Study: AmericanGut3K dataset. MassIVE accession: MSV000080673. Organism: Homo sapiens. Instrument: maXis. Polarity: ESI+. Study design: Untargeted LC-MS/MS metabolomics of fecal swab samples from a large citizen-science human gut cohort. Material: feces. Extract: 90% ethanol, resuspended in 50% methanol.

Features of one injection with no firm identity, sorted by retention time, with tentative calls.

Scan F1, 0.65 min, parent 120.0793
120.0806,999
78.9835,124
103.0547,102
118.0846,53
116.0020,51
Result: Ion formula probably C8H10N+.

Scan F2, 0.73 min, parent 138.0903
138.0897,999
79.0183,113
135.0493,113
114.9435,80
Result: Ion formula probably C8H12NO+. A better scan would help confirm this.

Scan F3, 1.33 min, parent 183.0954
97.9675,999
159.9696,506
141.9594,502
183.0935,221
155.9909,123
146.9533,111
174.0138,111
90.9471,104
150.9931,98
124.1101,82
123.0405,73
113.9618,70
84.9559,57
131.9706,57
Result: Reads as inorganic or metal-containing ion.

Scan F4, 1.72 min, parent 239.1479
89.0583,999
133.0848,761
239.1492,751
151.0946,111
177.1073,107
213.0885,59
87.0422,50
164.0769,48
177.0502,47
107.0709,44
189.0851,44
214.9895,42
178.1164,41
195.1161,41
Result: The ion is C10H23O6+. A better scan would help confirm this.

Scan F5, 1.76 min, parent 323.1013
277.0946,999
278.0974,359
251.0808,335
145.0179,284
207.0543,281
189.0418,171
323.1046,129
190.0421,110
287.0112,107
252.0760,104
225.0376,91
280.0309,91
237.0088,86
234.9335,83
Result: Ion formula probably C18H15N2O4+. A better scan would help confirm this.

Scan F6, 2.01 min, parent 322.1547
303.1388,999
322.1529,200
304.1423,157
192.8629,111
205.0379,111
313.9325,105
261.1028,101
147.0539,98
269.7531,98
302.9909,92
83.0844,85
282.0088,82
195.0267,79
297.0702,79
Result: Ion formula probably C19H20N3O2+.

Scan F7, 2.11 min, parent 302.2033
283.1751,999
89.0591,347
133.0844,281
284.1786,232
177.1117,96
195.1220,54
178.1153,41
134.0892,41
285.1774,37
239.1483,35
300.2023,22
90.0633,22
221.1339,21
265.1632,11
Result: Likely magnesium adduct ion: MgC16H31O2Na+.

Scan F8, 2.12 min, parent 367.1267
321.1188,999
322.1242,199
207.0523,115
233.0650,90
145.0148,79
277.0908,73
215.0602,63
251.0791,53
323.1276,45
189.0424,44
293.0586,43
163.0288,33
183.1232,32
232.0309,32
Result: Ion formula probably C20H19N2O5+. A better scan would help confirm this.
